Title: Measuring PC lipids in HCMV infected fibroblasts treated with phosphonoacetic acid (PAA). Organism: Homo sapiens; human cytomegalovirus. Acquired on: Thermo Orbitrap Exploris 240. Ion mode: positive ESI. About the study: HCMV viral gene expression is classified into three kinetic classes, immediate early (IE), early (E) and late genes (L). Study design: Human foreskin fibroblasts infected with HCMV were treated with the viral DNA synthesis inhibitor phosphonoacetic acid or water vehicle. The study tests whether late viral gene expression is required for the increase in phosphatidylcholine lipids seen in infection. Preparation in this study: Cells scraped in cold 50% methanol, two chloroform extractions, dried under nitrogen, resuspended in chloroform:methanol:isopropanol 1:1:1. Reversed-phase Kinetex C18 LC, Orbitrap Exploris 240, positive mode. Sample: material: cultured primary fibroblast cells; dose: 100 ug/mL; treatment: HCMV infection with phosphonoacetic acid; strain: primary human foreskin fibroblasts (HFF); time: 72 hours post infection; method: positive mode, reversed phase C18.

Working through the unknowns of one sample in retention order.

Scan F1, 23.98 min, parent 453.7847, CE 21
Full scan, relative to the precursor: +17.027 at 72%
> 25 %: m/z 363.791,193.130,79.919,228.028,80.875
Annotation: Reads as inorganic or metal-containing ion.

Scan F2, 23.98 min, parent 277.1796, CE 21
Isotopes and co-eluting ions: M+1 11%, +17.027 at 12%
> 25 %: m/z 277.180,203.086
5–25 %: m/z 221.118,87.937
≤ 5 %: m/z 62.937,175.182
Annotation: Ion formula C17H25O3+; adduct and structure open. A better scan would help confirm this.

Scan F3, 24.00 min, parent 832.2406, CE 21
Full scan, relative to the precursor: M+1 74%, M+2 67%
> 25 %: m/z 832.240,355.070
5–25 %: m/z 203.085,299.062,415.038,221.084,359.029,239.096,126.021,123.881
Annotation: Reads as siloxane background ion.

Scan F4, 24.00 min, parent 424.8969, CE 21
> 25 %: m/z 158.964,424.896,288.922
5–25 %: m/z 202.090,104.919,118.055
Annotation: Reads as inorganic or metal-containing ion.

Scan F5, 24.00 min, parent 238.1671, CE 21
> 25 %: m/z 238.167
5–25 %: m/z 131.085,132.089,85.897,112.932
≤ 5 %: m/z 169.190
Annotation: Ion formula C18H21+; adduct and structure open. What was isolated is the M+1 isotope of that ion.

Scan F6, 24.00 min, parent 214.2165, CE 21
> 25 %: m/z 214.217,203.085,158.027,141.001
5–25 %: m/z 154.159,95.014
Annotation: Ion formula probably C13H28NO+. The call may need more than this one scan. The spectrum may be mixed.

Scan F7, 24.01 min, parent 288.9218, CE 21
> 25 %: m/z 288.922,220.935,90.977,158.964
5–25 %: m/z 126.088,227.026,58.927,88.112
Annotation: Reads as inorganic or metal-containing ion.

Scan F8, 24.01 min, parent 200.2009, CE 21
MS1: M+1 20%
> 25 %: m/z 200.201 [precursor],140.143 [C9H18N+ (C3H8O lost)]
≤ 5 %: m/z 124.098,105.142,128.868,46.022,52.960
Annotation: Ion C12H26NO+, likely [M+H]+ of C12H25NO; structure open.

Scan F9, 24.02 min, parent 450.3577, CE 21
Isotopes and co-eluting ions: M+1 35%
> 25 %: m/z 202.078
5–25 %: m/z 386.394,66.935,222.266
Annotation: Ion formula probably C27H48NO4+. A better scan would help confirm this.

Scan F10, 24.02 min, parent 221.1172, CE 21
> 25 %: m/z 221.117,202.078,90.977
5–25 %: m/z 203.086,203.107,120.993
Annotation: Ion formula probably C13H17O3+. May be an in-source fragment. The spectrum may be mixed.

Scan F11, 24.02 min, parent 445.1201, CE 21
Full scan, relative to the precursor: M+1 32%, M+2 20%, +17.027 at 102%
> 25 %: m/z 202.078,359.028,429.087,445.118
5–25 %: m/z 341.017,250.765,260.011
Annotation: Reads as siloxane background ion. A better scan would help confirm this.

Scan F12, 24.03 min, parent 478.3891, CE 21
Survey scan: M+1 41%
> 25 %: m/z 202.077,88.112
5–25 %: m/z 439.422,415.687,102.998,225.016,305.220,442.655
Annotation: Ion formula probably C29H52NO4+.

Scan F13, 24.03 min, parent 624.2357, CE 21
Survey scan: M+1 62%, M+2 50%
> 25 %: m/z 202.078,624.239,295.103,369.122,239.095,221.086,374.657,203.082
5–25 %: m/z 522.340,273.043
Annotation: Ranked ion formulas (unconfirmed): C30H37F3N3O6S+ (score 0.26, explains 77%).

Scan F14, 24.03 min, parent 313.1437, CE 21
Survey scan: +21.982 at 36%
> 25 %: m/z 202.078 [C16H10+•]
5–25 %: m/z 299.064,99.999,203.084
Annotation: Ion formula probably C19H21O4+. A better scan would help confirm this.

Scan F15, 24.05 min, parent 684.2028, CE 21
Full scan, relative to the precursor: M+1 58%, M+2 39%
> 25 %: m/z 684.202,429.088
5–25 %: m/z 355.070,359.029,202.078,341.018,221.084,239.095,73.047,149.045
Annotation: Reads as siloxane background ion.

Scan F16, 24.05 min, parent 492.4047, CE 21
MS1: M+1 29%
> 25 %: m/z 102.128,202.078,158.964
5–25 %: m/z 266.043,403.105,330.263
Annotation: Ion formula probably C30H54NO4+. A better scan would help confirm this.

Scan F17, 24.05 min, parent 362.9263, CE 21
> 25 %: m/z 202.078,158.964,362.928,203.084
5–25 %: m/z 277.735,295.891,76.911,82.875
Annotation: Likely salt cluster ion: C5H5O10Na6+.

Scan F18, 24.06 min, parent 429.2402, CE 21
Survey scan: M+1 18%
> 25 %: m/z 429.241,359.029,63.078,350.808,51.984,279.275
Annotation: Reads as siloxane background ion. A better scan would help confirm this.

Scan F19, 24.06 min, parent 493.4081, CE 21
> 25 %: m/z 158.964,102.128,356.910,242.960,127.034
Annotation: Ion formula probably C30H54NO4+. What was isolated is the M+1 isotope of that ion. The spectrum may be mixed.

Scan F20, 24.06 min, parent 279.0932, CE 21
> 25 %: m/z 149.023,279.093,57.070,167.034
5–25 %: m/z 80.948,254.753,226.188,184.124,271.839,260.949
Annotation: Ion formula probably C18H16OP+. The call may need more than this one scan. Much of the strong signal is not assigned to this ion. The spectrum may be mixed.

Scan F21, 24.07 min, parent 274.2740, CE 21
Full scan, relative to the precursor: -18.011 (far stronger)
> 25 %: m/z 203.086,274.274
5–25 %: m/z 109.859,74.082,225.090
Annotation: Ion formula probably C16H36NO2+. Much of the strong signal is not assigned to this ion.

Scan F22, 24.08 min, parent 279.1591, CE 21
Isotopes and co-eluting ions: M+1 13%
> 25 %: m/z 149.023 [C8H5O3+ (C8H18O lost)]
5–25 %: m/z 80.948,251.071,279.157 [precursor],167.034 [C8H7O4+ (C8H16 lost)],112.855,128.873,102.005,80.938
Annotation: Ion formula C16H23O4+; adduct and structure open. A better scan would help confirm this.
Chance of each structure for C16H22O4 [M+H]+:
Diisobutyl phthalate, CC(C)COC(=O)c1ccccc1C(=O)OCC(C)C (0.14)
O=C1CCC2(CC1)OOC1(O2)C2CC3CC(C2)CC1C3 (0.03)
Octyl hydrogen phthalate, CCCCCCCCOC(=O)c1ccccc1C(=O)O (0.03)
other (0.80)

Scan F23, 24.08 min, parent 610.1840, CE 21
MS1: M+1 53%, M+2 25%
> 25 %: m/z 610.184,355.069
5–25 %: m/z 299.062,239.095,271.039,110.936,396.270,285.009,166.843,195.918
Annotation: Reads as siloxane background ion. A better scan would help confirm this.

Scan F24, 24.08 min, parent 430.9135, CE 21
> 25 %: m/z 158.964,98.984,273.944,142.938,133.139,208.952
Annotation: Reads as inorganic or metal-containing ion. The spectrum may be mixed.

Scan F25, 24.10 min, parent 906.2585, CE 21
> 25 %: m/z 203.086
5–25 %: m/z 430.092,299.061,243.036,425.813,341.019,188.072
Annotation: Reads as siloxane background ion. A better scan would help confirm this.

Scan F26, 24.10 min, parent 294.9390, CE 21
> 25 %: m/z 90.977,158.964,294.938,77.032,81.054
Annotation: Reads as inorganic or metal-containing ion.

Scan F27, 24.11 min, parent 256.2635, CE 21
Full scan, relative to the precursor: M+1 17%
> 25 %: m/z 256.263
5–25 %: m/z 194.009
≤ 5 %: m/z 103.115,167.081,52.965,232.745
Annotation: Ion formula probably C16H34NO+.

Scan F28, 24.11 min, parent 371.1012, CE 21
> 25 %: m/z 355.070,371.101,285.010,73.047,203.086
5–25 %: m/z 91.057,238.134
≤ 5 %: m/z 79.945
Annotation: Reads as siloxane background ion.

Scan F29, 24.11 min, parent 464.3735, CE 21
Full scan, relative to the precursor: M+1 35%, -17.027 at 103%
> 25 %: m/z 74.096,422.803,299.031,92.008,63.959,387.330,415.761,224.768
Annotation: Ion formula probably C28H50NO4+. Much of the strong signal is not assigned to this ion.

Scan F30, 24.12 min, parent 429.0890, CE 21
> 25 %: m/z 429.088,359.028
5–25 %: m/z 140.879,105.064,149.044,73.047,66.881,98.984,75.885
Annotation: Reads as siloxane background ion. A better scan would help confirm this. The spectrum may be mixed.
